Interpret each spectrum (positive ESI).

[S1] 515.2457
strong (>30%): 123.0410 137.0562 181.0846 183.0636 195.0982 197.0759 209.0775 235.1315 237.1101 255.1192
medium (5-30%): 164.0785 165.0553 177.0896 179.0666 179.1039 [C7H11N6+] 211.0930 221.1121 [C8H17N2O5+] 223.0901 251.1248 253.1025 267.1224 269.1364 271.1158 309.1677 311.1458 325.1646 383.2074 513.2630
Result: Best ion formula, uncertain: C21H35N6O9+. The call may need more than this one scan. Confidence 0.71. RT 444 s.

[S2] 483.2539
strong (>30%): 122.0967 123.0412 177.0897 181.0825 193.0830 195.0993 197.0781 209.0796 223.0953 235.1317 237.1099
medium (5-30%): 121.0629 137.0555 163.0712 164.0803 165.0508 179.0667 179.1048 [C9H16NaO2+] 221.1134 [C11H18NaO3+] 239.1258 251.1261 255.1190 277.1414 [C14H22NaO4+] 291.1591 293.1364 [C14H22NaO5+] 295.1536 [C16H23O5+] 351.1809 481.2494
Result: Best ion formula, uncertain: C23H40NaO9+. A better scan would help confirm this. Confidence 0.69. RT 461 s.

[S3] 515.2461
strong (>30%): 123.0407 137.0573 181.0835 209.0804 237.1092 251.1248 [C12H20NaO4+] 255.1205 267.1226 325.1638
medium (5-30%): 165.0519 179.0690 179.1001 193.0852 194.0889 195.0951 197.0770 211.0944 223.0979 235.1297 239.0863 [C19H11+] 253.1444 265.1064 [C14H17O5+] 283.1170 [C14H19O6+] 295.1491 [C14H24NaO5+] 311.1475 383.1998 513.2581 515.2499 [C23H40NaO11+ (precursor)]
Result: Best ion formula, uncertain: C23H40NaO11+. A better scan would help confirm this. Confidence 0.64. RT 502 s.

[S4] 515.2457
strong (>30%): 123.0413 137.0574 181.0843 195.0992 209.0770 237.1107 253.1008 [C20H13+] 255.1201 267.1217
medium (5-30%): 121.0594 165.0511 179.1031 [C9H16NaO2+] 183.0625 193.0861 197.0777 207.0940 251.1255 253.1377 269.1395 [C14H21O5+] 271.1143 [C11H20NaO6+] 283.1131 293.1376 295.1560 311.1477 311.1823 325.1606 [C15H26NaO6+] 385.1828 513.2654
Result: Best ion formula, uncertain: C23H40NaO11+. A better scan would help confirm this. Confidence 0.74. RT 465 s.

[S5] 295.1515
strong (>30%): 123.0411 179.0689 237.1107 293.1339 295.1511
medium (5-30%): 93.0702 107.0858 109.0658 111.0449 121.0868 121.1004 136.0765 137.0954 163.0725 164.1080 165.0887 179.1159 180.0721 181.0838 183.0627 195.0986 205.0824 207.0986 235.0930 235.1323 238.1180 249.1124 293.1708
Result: Best ion formula, uncertain: C14H24NaO5+. A better scan would help confirm this. RT 438 s.

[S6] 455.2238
strong (>30%): 123.0413 137.0569 165.0519 179.0671 181.0842 193.0811 195.1000 197.0786 205.0849 [C12H13O3+] 209.0784 211.0944 237.1122 255.1187 267.1234 455.2220 [C21H36NaO9+ (precursor)]
medium (5-30%): 121.0635 177.0939 179.1030 [C9H16NaO2+] 183.0624 210.0844 223.0916 223.1304 [C11H20NaO3+] 237.1474 [C14H21O3+] 251.1233 [C12H20NaO4+] 253.1415 295.1545 [C16H23O5+] 309.1685 453.2471
Result: Ion C21H36NaO9+, likely [M+Na]+ of C21H36O9; structure open. A better scan would help confirm this. Confidence 0.76. RT 465 s.

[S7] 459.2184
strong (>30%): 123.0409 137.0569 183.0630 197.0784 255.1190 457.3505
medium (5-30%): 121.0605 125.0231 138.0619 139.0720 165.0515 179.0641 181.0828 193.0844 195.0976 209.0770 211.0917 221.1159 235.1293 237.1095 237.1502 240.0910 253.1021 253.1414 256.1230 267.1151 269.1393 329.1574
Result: Likely magnesium adduct ion: MgC16H38N3O8Cl+. Confidence 0.85. RT 482 s.

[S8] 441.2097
strong (>30%): 121.0626 123.0418 137.0567 179.0681 181.0822 183.0620 193.0832 195.1025 197.0791 209.0779 221.1170 [C13H17O3+] 223.0954 235.1313 237.1107 251.1242 [C12H20NaO4+] 255.1221 311.1465 439.2330
medium (5-30%): 164.0813 177.0892 179.1050 211.0910 253.1062 [C13H17O5+] 253.1428 267.1190 295.1526 439.1927 441.2108 [C20H34NaO9+ (precursor)]
Result: Ion C20H34NaO9+, likely [M+Na]+ of C20H34O9; structure open. A better scan would help confirm this. Confidence 0.80. RT 453 s.

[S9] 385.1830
strong (>30%): 121.0615 123.0404 181.0844 183.0625 255.1202
medium (5-30%): 125.0212 [C4H6NaO3+] 137.0588 138.0622 139.0722 [C6H12NaO2+] 163.0692 164.0789 165.0509 179.0676 179.1042 [C9H16NaO2+] 193.0810 195.0985 197.0784 211.0906 221.1145 [C11H18NaO3+] 223.0940 237.1112 251.1255 253.1021 253.1424 256.1242 383.1739 383.2011 385.1837 [C17H30NaO8+ (precursor)]
Result: Best ion formula, uncertain: C17H30NaO8+. Confidence 0.60. RT 459 s.

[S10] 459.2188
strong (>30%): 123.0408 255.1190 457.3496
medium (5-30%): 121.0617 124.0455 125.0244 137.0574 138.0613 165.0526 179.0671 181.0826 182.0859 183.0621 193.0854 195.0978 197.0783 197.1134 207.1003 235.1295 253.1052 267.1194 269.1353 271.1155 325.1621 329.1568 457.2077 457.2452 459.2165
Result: Likely magnesium adduct ion: MgC16H38N3O8Cl+. Confidence 0.85. RT 445 s.

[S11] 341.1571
strong (>30%): 183.0641 209.0790
medium (5-30%): 109.1019 [C8H13+] 121.0599 121.1075 123.0422 123.1149 124.0436 137.0570 179.0640 181.0833 193.0854 193.1211 [C12H17O2+] 197.0785 205.0820 [C10H14NaO3+] 211.0961 [C11H15O4+] 213.1065 225.0731 [C9H14NaO5+] 239.1487 [C10H23O6+] 249.1072 251.0863 251.1291 [C14H19O4+ (loss of CH7NaO3)] 253.1428 255.1184 283.1187 339.1444 339.1787 341.1581 [C15H26NaO7+ (precursor)]
Result: Ion C15H26NaO7+, likely [M+Na]+ of C15H26O7; structure open. A better scan would help confirm this. Confidence 0.72. RT 450 s.

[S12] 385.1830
strong (>30%): 121.0622 123.0414 183.0634 255.1203
medium (5-30%): 80.0250 137.0569 137.0984 138.0649 139.0707 164.0801 165.0512 179.0687 179.1030 [C9H16NaO2+] 181.0841 184.0760 195.0983 197.0796 209.0750 221.1147 [C11H18NaO3+] 223.0868 225.0727 [C9H14NaO5+] 237.1093 251.1234 [C12H20NaO4+] 253.1033 [C11H18NaO5+] 311.1451 [C14H24NaO6+ (loss of C3H6O2)] 325.1329 383.1685 383.1971
Result: Best ion formula, uncertain: C17H30NaO8+. Confidence 0.60. RT 491 s.

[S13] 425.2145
strong (>30%): 123.0413 179.0662 179.1059 [C11H15O2+] 181.0843 193.0830 195.0984 209.0787 237.1112 295.1505 [C14H24NaO5+] 425.2128 [C20H34NaO8+ (precursor)]
medium (5-30%): 121.0612 137.0573 163.0721 [C8H12NaO2+] 164.0772 177.0894 183.0655 221.1140 [C11H18NaO3+] 223.0964 235.1297 251.0899 [C11H16NaO5+] 253.1429 255.1166 265.1040 [C12H18NaO5+] 267.1205 293.1366 [C14H22NaO5+] 365.1923 [C18H30NaO6+ (loss of C2H4O2)] 423.1966 423.2330
Result: Best ion formula, uncertain: C20H34NaO8+. A better scan would help confirm this. Confidence 0.67. RT 477 s.

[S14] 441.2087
strong (>30%): 121.0618 123.0410 137.0571 179.0651 181.0841 193.0848 197.0767 209.0781 237.1113 237.1444 [C12H22NaO3+] 251.1259 255.1194 267.1187
medium (5-30%): 138.0650 163.0717 [C8H12NaO2+] 165.0521 179.1044 [C9H16NaO2+] 183.0606 195.0979 211.0938 [C9H16NaO4+] 221.1155 223.0950 235.1307 251.0864 253.1070 [C13H17O5+] 283.1118 311.1479 439.2348
Result: Ion C20H34NaO9+, likely [M+Na]+ of C20H34O9; structure open. A better scan would help confirm this. Confidence 0.79. RT 489 s.

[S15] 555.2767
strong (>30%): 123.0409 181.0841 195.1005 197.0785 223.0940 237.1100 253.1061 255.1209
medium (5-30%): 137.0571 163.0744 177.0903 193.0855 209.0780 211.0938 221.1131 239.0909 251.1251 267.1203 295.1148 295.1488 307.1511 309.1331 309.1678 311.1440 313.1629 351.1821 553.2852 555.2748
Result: Ranked ion formulas (unconfirmed): C26H44NaO11+, score 0.13. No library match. RT 503 s.

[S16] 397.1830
strong (>30%): 121.0619 123.0407 137.0591 179.0688 181.0849 183.0650 191.0662 [C9H12NaO3+] 193.0849 205.0843 207.0983 [C10H16NaO3+] 209.0775 211.0953 [C11H15O4+] 221.1176 [C13H17O3+] 223.0941 235.0958 237.1060 267.1245 395.1667 395.2052 397.1853 [C18H30NaO8+ (precursor)]
medium (5-30%): 167.0669 [C7H12NaO3+] 195.0998 239.0933 249.1097 [C12H18NaO4+] 265.1051 [C12H18NaO5+] 269.1327 281.0964 325.1283
Result: Best ion formula, uncertain: C18H30NaO8+. A better scan would help confirm this. Confidence 0.75. RT 444 s.

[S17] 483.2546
strong (>30%): 121.0627 122.0952 123.0401 137.0568 177.0882 179.0664 181.0846 193.0819 195.0980 197.0773 209.0772 221.1140 [C11H18NaO3+] 223.0933 235.1304 237.1091 255.1156 267.1193 293.1334 [C14H22NaO5+] 295.1537 [C16H23O5+] 351.1702 481.2753 483.2592 [C23H40NaO9+ (precursor)]
medium (5-30%): 164.0800 165.0534 179.1038 [C9H16NaO2+] 221.0775 [C10H14NaO4+] 251.1251 [C12H20NaO4+] 265.0998
Result: Best ion formula, uncertain: C23H40NaO9+. A better scan would help confirm this. Confidence 0.70. RT 501 s.

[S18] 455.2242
strong (>30%): 121.0624 123.0418 137.0554 179.0675 181.0840 193.0841 197.0792 207.0973 [C10H16NaO3+] 209.0779 223.0937 237.1092 251.1252 [C12H20NaO4+] 267.1198 455.2279 [C21H36NaO9+ (precursor)]
medium (5-30%): 149.0558 [C7H10NaO2+] 163.0729 [C8H12NaO2+] 165.0507 177.0887 195.0979 221.1156 237.1437 249.1098 253.1058 253.1419 255.1196 265.1074 325.1622 453.2361
Result: Ion C21H36NaO9+, likely [M+Na]+ of C21H36O9; structure open. A better scan would help confirm this. Confidence 0.76. RT 435 s.

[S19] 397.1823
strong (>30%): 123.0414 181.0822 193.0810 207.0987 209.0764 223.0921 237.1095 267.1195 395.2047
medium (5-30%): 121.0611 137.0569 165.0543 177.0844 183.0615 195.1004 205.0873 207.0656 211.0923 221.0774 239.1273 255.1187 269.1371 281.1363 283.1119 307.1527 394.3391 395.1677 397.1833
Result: Best ion formula, uncertain: C20H29O8+. A better scan would help confirm this. Much of the strong signal is not assigned to this ion. RT 480 s.

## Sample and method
Sample origin: Paraphoma fimeti
Instrument: impact HD
Preparation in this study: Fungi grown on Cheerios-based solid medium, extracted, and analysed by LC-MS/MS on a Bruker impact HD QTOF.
Run details: medium: Cheerios-based medium; material: fungal culture extract
Data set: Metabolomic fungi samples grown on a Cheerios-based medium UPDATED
Tags: Metabolomic, fungi, Microbes, Cheerios
MassIVE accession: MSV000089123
